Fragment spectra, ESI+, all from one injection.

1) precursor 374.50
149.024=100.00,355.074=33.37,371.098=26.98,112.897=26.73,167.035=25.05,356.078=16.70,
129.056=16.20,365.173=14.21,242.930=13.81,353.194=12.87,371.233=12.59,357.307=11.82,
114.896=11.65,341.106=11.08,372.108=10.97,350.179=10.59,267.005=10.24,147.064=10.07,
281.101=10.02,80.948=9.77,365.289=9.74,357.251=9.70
Likely siloxane background ion. This scan alone may not settle the call. RT = 1621 s

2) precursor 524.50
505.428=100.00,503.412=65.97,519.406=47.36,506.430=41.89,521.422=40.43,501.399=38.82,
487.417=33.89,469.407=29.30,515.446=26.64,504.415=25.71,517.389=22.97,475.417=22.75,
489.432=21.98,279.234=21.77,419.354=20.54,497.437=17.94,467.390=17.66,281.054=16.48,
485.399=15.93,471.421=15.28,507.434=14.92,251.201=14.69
Likely siloxane background ion. This scan alone may not settle the call. RT = 1620 s

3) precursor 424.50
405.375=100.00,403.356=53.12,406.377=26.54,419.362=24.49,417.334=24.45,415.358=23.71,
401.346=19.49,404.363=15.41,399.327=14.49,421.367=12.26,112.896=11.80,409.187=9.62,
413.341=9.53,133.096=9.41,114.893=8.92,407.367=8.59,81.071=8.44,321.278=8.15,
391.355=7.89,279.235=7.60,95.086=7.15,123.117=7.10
Likely siloxane background ion. This scan alone may not settle the call. RT = 1620 s

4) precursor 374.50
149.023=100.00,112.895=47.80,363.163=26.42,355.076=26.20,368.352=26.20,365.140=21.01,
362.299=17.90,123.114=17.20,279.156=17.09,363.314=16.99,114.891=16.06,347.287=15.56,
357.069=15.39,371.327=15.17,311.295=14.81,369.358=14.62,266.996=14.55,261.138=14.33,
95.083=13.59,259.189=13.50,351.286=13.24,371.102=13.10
Likely siloxane background ion. This scan alone may not settle the call. RT = 1620 s

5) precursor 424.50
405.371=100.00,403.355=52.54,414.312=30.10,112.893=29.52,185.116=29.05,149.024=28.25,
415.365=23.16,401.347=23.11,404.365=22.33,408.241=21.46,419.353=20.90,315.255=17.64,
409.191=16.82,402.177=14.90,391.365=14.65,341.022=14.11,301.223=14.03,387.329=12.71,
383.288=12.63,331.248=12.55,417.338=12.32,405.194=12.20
Likely siloxane background ion. This scan alone may not settle the call. RT = 1620 s

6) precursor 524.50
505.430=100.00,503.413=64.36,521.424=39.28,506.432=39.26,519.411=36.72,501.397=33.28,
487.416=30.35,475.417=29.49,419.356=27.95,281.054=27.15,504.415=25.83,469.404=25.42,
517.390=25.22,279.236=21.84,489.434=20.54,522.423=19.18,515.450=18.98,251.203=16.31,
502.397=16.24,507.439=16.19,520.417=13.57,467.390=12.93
Likely siloxane background ion. This scan alone may not settle the call. RT = 1620 s

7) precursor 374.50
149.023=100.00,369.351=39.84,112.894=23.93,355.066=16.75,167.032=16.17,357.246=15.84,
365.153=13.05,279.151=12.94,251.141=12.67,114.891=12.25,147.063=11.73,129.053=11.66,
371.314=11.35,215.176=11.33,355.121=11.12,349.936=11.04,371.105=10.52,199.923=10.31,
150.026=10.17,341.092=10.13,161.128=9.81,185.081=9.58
Likely siloxane background ion. This scan alone may not settle the call. RT = 1620 s

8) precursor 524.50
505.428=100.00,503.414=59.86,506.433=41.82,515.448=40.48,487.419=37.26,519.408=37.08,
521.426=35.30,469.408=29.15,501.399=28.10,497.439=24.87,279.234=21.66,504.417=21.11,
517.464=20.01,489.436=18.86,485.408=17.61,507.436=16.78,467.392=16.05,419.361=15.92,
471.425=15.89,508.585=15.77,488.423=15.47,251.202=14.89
Likely siloxane background ion. This scan alone may not settle the call. RT = 1619 s

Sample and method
Source: Homo sapiens
Mass spectrometer: TripleTOF 5600+
Material: serum
Clinical group: NASH with hepatocellular carcinoma
Method: SWATH positive mode
Dataset: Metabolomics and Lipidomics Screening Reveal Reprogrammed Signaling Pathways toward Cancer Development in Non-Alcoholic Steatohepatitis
